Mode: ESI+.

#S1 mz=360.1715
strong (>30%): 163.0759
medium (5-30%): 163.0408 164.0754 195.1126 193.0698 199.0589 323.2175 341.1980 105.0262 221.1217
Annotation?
Formula candidates: C19H26N3O2S+ (71% of fragment height). tR 96 s.

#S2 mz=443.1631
strong (>30%): 233.0781 [C11H14NaO4+]
medium (5-30%): 261.1006 189.1057 415.0099 191.0528 [C5H12NaO6+] 389.1344 211.1013 235.0925 [C11H16NaO4+] 233.0169 267.0504
Best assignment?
Best ion formula, uncertain: C22H28NaO8+. This scan alone may not settle the call. tR 72 s.

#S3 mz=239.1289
strong (>30%): 163.0742 [C10H11O2+ (C3H8O2 lost)]
medium (5-30%): 117.0896 [C6H13O2+] 181.0893 164.0793 105.0204 222.1313 163.0422 197.0084 159.0648 [C7H11O4+ (C6H8 lost)] 214.1027
Which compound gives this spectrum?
C13H19O4+; most likely C13H18O4 as [M+H]+. No structure assigned. Likely class: Benzene and substituted derivatives. This scan alone may not settle the call. tR 87 s.
Chance of each structure for C13H18O4 [M+H]+: 1-(2-hydroxypropoxy)propan-2-yl benzoate, CC(O)COCC(C)OC(=O)c1ccccc1 (30%); 3-(3-hydroxypropoxy)propyl benzoate, O=C(OCCCOCCCO)c1ccccc1 (11%); 2-(2-hydroxypropoxy)propyl benzoate, CC(O)COC(C)COC(=O)c1ccccc1 (5%); 1-(1-hydroxypropan-2-yloxy)propan-2-yl benzoate, CC(CO)OCC(C)OC(=O)c1ccccc1 (5%); 2-(1-hydroxypropan-2-yloxy)propyl benzoate, CC(CO)OC(C)COC(=O)c1ccccc1 (3%); none of these (46%)

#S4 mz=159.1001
strong (>30%): 141.0923 [C8H13O2+ (H2O lost)]
medium (5-30%): 124.9942 141.9661 124.9753 132.1070
weak (<5%): 159.0996 141.9988
Annotation?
C8H15O3+; most likely C8H14O3 as [M+H]+. No structure assigned. This scan alone may not settle the call. tR 108 s.

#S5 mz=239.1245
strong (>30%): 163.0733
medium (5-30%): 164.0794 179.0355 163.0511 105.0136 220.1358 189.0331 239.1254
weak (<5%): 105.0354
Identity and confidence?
Best ion formula, uncertain: C13H19O4+. This scan alone may not settle the call. Some main peaks are unassigned, so the spectrum may be mixed. tR 53 s.

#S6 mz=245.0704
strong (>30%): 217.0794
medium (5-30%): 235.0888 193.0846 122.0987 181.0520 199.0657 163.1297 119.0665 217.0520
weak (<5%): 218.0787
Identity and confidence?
Losses from the precursor: CH2O2 to 199.0657. Formula candidates: C14H14O2P+ (29% of fragment height); C13H10FN2O2+ (48% of fragment height). tR 80 s.

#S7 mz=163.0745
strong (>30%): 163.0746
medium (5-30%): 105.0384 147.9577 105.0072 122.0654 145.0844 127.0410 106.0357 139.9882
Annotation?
Composition C10H11O2+; not identified further. This scan alone may not settle the call. tR 54 s.

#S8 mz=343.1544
strong (>30%): 163.0747 [C10H11O2+] 183.0987
medium (5-30%): 164.0774 105.0361 184.0993
weak (<5%): 223.1611 123.0406 283.1008 106.0350 141.0004
Best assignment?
[M+H]+ of C20H22O5, probably Di(propylene glycol) dibenzoate, CC(COCC(C)OC(=O)c1ccccc1)OC(=O)c1ccccc1. This scan alone may not settle the call. tR 86 s.
Chance of each structure for C20H22O5 [M+H]+: Di(propylene glycol) dibenzoate, CC(COCC(C)OC(=O)c1ccccc1)OC(=O)c1ccccc1 (74%); none of these (26%)

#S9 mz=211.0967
strong (>30%): 149.0596 [C9H9O2+ (C2H6O2 lost)]
medium (5-30%): 105.0337 [C7H5O+ benzoyl] 211.0954 [precursor] 150.0603 177.1000 179.0009
weak (<5%): 75.9848 181.0274 167.0169 207.0338
Best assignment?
[M+H]+ of C11H14O4, probably 2-(2-Hydroxyethoxy)ethyl benzoate, O=C(OCCOCCO)c1ccccc1. Likely class: Benzene and substituted derivatives. This scan alone may not settle the call. tR 57 s.
Chance of each structure for C11H14O4 [M+H]+: 2-(2-Hydroxyethoxy)ethyl benzoate, O=C(OCCOCCO)c1ccccc1 (74%); none of these (26%)

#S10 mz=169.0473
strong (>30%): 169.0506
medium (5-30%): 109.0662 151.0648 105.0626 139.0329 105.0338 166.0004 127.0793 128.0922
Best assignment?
Best ion formula, uncertain: C8H9O4+. This scan alone may not settle the call. tR 65 s.

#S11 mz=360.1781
strong (>30%): 163.0772 [C10H11O2+]
medium (5-30%): 163.0539 [C13H7+] 329.0818 339.2044 235.0809 105.0318 [C7H5O+] 163.0244 181.0498 [C9H9O4+] 164.0821 313.1957
What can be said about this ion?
[M+NH4]+ of C20H22O5; a weak lead is Di(propylene glycol) dibenzoate, CC(COCC(C)OC(=O)c1ccccc1)OC(=O)c1ccccc1 or something close to it. This scan alone may not settle the call. tR 63 s.
Chance of each structure for C20H22O5 [M+NH4]+: Di(propylene glycol) dibenzoate, CC(COCC(C)OC(=O)c1ccccc1)OC(=O)c1ccccc1 (26%); 2-(2-benzoyloxypropoxy)propyl benzoate, CC(COC(=O)c1ccccc1)OCC(C)OC(=O)c1ccccc1 (9%); 2-(1-benzoyloxypropan-2-yloxy)propyl benzoate, CC(COC(=O)c1ccccc1)OC(C)COC(=O)c1ccccc1 (8%); 3-(3-benzoyloxypropoxy)propyl benzoate, O=C(OCCCOCCCOC(=O)c1ccccc1)c1ccccc1 (6%); none of these (51%)

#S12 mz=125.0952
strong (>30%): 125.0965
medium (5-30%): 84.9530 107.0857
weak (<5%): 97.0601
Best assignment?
Composition C8H13O+; not identified further. This scan alone may not settle the call. tR 79 s.

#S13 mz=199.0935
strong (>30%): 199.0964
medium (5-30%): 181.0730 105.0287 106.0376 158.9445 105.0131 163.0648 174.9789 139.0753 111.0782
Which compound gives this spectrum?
Best ion formula, uncertain: C8H16NaO4+. Another ion of the same compound would help confirm this. tR 64 s.

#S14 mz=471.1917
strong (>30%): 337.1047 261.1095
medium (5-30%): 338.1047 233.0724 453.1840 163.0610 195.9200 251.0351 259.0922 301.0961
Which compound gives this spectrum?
Formula candidates: C25H31N2O5S+ (83% of fragment height). tR 59 s.

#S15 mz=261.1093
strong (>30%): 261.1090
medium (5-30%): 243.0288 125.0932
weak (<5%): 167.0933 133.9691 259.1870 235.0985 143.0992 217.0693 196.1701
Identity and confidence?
Composition C13H18NaO4+; not identified further. Another ion of the same compound would help confirm this. tR 81 s.

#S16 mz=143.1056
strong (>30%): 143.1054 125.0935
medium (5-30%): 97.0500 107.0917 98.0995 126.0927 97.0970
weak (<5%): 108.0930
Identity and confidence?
Composition C8H15O2+; not identified further. This scan alone may not settle the call. tR 77 s.

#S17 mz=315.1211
strong (>30%): 149.0587 [C9H9O2+]
medium (5-30%): 105.0326 [C7H5O+ benzoyl] 150.0654 149.0025
weak (<5%): 106.0275 112.0734
Best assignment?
[M+H]+ of C18H18O5, probably Diethylene glycol dibenzoate, O=C(OCCOCCOC(=O)c1ccccc1)c1ccccc1. This scan alone may not settle the call. tR 51 s.
Chance of each structure for C18H18O5 [M+H]+: Diethylene glycol dibenzoate, O=C(OCCOCCOC(=O)c1ccccc1)c1ccccc1 (87%); none of these (13%)

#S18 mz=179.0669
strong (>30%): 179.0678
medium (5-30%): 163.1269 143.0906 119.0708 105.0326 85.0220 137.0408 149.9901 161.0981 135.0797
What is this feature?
Best ion formula, uncertain: C8H12NaO3+. Another ion of the same compound would help confirm this. tR 89 s.

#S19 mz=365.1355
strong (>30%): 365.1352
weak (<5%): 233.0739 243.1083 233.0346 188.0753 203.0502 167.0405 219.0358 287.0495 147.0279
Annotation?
Best ion formula, uncertain: C20H22NaO5+. Another ion of the same compound would help confirm this. tR 48 s.

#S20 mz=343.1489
strong (>30%): 163.0748 [C10H11O2+]
medium (5-30%): 105.0330 [C7H5O+] 105.0145 106.0364
weak (<5%): 159.0159 162.9765 157.0880 281.1374 165.0851 167.0734
Identity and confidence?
[M+H]+ of C20H22O5; a weak lead is Di(propylene glycol) dibenzoate, CC(COCC(C)OC(=O)c1ccccc1)OC(=O)c1ccccc1 or something close to it. This scan alone may not settle the call. tR 48 s.
Chance of each structure for C20H22O5 [M+H]+: Di(propylene glycol) dibenzoate, CC(COCC(C)OC(=O)c1ccccc1)OC(=O)c1ccccc1 (44%); 2-(2-benzoyloxypropoxy)propyl benzoate, CC(COC(=O)c1ccccc1)OCC(C)OC(=O)c1ccccc1 (9%); 3-(3-benzoyloxypropoxy)propyl benzoate, O=C(OCCCOCCCOC(=O)c1ccccc1)c1ccccc1 (5%); none of these (42%)

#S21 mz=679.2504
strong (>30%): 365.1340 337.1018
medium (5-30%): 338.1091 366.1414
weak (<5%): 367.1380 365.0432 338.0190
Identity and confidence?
Best ion formula, uncertain: C35H35N8O5S+. This scan alone may not settle the call. tR 92 s.
Chance of each structure for C35H34N8O5S [M+H]+: [C-]#[N+]C(=Cc1cc2c(s1)-c1ccc(N(C)CCOC(=O)NCc3ccc(COc4nc(N)nc5nc[nH]c45)cc3)cc1C2(C)C)C(=O)OC (17%); COC(=O)C(C#N)=Cc1cc2c(s1)-c1ccc(N(C)CCOC(=O)NCc3ccc(COc4nc(N)nc5nc[nH]c45)cc3)cc1C2(C)C (8%); none of these (75%)

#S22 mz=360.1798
strong (>30%): 163.0748 [C10H11O2+]
medium (5-30%): 163.0232 105.0308 343.1726 206.0760 183.0982 195.0640 [C10H11O4+]
weak (<5%): 167.0441 339.2237 199.0403 [C12H7O3+]
Annotation?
[M+NH4]+ of C20H22O5; a weak lead is Di(propylene glycol) dibenzoate, CC(COCC(C)OC(=O)c1ccccc1)OC(=O)c1ccccc1 or something close to it. This scan alone may not settle the call. tR 94 s.
Chance of each structure for C20H22O5 [M+NH4]+: Di(propylene glycol) dibenzoate, CC(COCC(C)OC(=O)c1ccccc1)OC(=O)c1ccccc1 (26%); 2-(2-benzoyloxypropoxy)propyl benzoate, CC(COC(=O)c1ccccc1)OCC(C)OC(=O)c1ccccc1 (9%); 2-(1-benzoyloxypropan-2-yloxy)propyl benzoate, CC(COC(=O)c1ccccc1)OC(C)COC(=O)c1ccccc1 (8%); 3-(3-benzoyloxypropoxy)propyl benzoate, O=C(OCCCOCCCOC(=O)c1ccccc1)c1ccccc1 (6%); none of these (51%)

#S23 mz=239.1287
strong (>30%): 163.0743 [C10H11O2+ (C3H8O2 lost)]
medium (5-30%): 117.0867 105.0372 239.1254 [precursor] 221.0754 181.0605 207.0442 201.0383 105.0083 165.0806
What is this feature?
C13H19O4+; most likely C13H18O4 as [M+H]+. No structure assigned. Likely class: Benzene and substituted derivatives. This scan alone may not settle the call. tR 54 s.
Chance of each structure for C13H18O4 [M+H]+: 1-(2-hydroxypropoxy)propan-2-yl benzoate, CC(O)COCC(C)OC(=O)c1ccccc1 (30%); 3-(3-hydroxypropoxy)propyl benzoate, O=C(OCCCOCCCO)c1ccccc1 (11%); 2-(2-hydroxypropoxy)propyl benzoate, CC(O)COC(C)COC(=O)c1ccccc1 (5%); 1-(1-hydroxypropan-2-yloxy)propan-2-yl benzoate, CC(CO)OCC(C)OC(=O)c1ccccc1 (5%); 2-(1-hydroxypropan-2-yloxy)propyl benzoate, CC(CO)OC(C)COC(=O)c1ccccc1 (3%); none of these (46%)

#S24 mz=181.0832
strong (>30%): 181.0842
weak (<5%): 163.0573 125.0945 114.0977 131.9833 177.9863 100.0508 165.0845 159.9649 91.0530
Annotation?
Best ion formula, uncertain: C8H14NaO3+. Another ion of the same compound would help confirm this. tR 95 s.

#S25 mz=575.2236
strong (>30%): 337.1067 365.1315 261.1108
medium (5-30%): 338.0999 233.0807 366.1384 339.1175 [C18H20NaO5+] 262.0981 339.0815 [C17H16NaO6+] 389.1876
Annotation?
C31H36NaO9+; most likely C31H36O9 as [M+Na]+. No structure assigned. This scan alone may not settle the call. tR 87 s.

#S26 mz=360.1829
strong (>30%): 163.0758 [C10H11O2+] 105.0342 [C7H5O+]
medium (5-30%): 164.0793 355.1253 317.2193 227.1194 301.0720 217.0878 [C13H13O3+] 162.9998 187.0112
Best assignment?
[M+NH4]+ of C20H22O5; a weak lead is Di(propylene glycol) dibenzoate, CC(COCC(C)OC(=O)c1ccccc1)OC(=O)c1ccccc1 or something close to it. This scan alone may not settle the call. tR 60 s.
Chance of each structure for C20H22O5 [M+NH4]+: Di(propylene glycol) dibenzoate, CC(COCC(C)OC(=O)c1ccccc1)OC(=O)c1ccccc1 (26%); 2-(2-benzoyloxypropoxy)propyl benzoate, CC(COC(=O)c1ccccc1)OCC(C)OC(=O)c1ccccc1 (9%); 2-(1-benzoyloxypropan-2-yloxy)propyl benzoate, CC(COC(=O)c1ccccc1)OC(C)COC(=O)c1ccccc1 (8%); 3-(3-benzoyloxypropoxy)propyl benzoate, O=C(OCCCOCCCOC(=O)c1ccccc1)c1ccccc1 (6%); none of these (51%)

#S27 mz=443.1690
strong (>30%): 233.0776 [C11H14NaO4+] 234.0774
medium (5-30%): 259.0143 235.0835 311.0120 163.0764 [C10H11O2+] 343.1894 265.1284 [C11H21O7+] 317.0835 423.1929
Which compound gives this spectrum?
Composition C22H28NaO8+; not identified further. This scan alone may not settle the call. tR 73 s.

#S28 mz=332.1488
strong (>30%): 149.0586 [C9H9O2+]
medium (5-30%): 105.0357 150.0645 315.1082 203.0663 165.0405 268.1537
weak (<5%): 148.9998 97.0480 330.1606
What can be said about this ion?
Composition C18H22NO5+; not identified further. This scan alone may not settle the call. tR 87 s.

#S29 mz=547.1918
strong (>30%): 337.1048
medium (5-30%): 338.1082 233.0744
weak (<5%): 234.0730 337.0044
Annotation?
Formula candidates: C26H31N2O11+ (97% of fragment height). tR 52 s.

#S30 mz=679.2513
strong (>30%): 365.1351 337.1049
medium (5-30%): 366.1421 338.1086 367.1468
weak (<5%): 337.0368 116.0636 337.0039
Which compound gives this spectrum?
Formula candidates: C33H43O15+ (95% of fragment height). tR 54 s.

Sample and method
Sample origin: Homo sapiens
Acquired on: maXis
Sample: clinical group: deceased; material: skin swab; extract: 80% methanol; method: reverse phase C18, positive ESI, maXis II; treatment: decomposition of donor body outdoors
Project: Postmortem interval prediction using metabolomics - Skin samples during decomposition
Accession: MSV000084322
